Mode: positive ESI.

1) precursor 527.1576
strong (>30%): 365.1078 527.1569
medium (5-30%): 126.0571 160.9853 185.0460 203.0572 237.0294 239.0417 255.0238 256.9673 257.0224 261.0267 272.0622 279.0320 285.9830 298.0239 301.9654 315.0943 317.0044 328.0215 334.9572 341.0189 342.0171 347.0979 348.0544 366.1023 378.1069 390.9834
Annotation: Ion formula C18H32NaO16+; adduct and structure open. A better scan would help confirm this. Elutes at 19 s.

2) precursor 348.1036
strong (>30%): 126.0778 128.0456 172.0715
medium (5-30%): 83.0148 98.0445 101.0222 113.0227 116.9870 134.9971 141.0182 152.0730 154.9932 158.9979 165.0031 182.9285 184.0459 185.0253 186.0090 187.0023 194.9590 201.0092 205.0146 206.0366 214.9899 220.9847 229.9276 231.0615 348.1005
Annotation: Likely formula C12H17N3O9 ([M+H]+, ion C12H18N3O9+). Elutes at 20 s.
Peak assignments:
113.0227 C5H5O3+
128.0456 C4H6N3O2+
141.0182 C6H5O4+
165.0031 C4H5O7+
172.0715 C6H10N3O3+
184.0459 C4H10NO7+
231.0615 C8H11N2O6+
348.1005 precursor
Ranked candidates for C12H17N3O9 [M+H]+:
0.40 Cc1ncc([N+](=O)[O-])n1CCOC1OC(C(=O)O)C(O)C(O)C1O
0.08 Cc1nc([N+](=O)[O-])cn1CCOC1OC(C(=O)O)C(O)C(O)C1O (in silico)
0.52 not listed

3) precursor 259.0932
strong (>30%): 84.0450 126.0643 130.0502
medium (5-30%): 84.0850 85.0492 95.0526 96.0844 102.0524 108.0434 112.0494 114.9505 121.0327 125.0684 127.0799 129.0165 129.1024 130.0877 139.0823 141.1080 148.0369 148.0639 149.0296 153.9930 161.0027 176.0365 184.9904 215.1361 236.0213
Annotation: Ion formula C10H15N2O6+; adduct and structure open. A better scan would help confirm this. Elutes at 23 s.
Peak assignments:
84.0450 C4H6NO+
129.1024 C6H13N2O+
130.0502 C5H8NO3+
148.0639 C8H8N2O+•

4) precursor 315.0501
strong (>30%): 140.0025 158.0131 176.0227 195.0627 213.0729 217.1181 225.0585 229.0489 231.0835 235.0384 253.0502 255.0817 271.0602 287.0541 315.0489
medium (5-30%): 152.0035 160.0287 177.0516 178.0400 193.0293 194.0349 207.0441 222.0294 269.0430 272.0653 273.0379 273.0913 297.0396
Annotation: Ion formula C16H11O7+; adduct and structure open. A better scan would help confirm this. Some main peaks are unassigned, so the spectrum may be mixed. Elutes at 24 s.

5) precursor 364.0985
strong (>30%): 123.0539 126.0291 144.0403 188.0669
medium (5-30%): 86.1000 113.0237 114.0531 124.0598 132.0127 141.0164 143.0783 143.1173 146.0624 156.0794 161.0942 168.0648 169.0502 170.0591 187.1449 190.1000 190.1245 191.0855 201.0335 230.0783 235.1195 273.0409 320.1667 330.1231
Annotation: Best ion formula, uncertain: C12H18N3O10+. Elutes at 28 s.

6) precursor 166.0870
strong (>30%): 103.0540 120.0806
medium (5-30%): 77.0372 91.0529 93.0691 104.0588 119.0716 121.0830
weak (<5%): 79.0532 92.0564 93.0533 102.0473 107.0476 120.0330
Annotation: Likely formula C9H11NO2 ([M+H]+, ion C9H12NO2+). A better scan would help confirm this. Elutes at 31 s.
Peak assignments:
93.0691 C7H9+
103.0540 C8H7+
120.0806 C8H10N+
Ranked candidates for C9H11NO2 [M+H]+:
0.21 Phenylalanine, NC(Cc1ccccc1)C(=O)O
0.79 not listed

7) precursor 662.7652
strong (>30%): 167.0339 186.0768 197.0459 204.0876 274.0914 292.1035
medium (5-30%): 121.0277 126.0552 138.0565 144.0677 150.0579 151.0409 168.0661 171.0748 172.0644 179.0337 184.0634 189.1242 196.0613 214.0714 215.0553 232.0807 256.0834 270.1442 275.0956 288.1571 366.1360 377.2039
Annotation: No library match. Formula: undetermined. By mass alone: 168.0661 C8H10NO3+, 126.0552 C6H8NO2+. Elutes at 33 s.

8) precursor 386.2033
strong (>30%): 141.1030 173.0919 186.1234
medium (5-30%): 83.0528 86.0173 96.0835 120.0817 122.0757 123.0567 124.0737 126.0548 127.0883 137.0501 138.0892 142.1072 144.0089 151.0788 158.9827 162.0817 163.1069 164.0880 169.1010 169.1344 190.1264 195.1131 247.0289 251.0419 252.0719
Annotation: Best ion formula, uncertain: C16H28N5O6+. Elutes at 36 s.
Peak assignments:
120.0817 C8H10N+
126.0548 C6H8NO2+
141.1030 C7H13N2O+
163.1069 C6H15N2O3+
169.1010 C13H13+
169.1344 C9H17N2O+
173.0919 C7H13N2O3+
186.1234 C8H16N3O2+
195.1131 C10H15N2O2+
Ranked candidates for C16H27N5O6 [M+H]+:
0.08 CC(N)C(=O)NC(CCC(=O)O)C(=O)N1CCCC1C(=O)NC(C)C(N)=O (in silico)
0.03 CC(C)C(NC(=O)C(N)CC(N)=O)C(=O)N1CCCC1C(=O)NCC(=O)O (in silico)
0.89 not listed

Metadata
Source: Mus musculus
MS platform: impact
Study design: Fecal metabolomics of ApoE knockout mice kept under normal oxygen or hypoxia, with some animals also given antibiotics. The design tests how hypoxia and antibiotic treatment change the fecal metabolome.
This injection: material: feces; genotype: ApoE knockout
Study: ApoE-Knockout Mice Hypoxia Antibiotics
MassIVE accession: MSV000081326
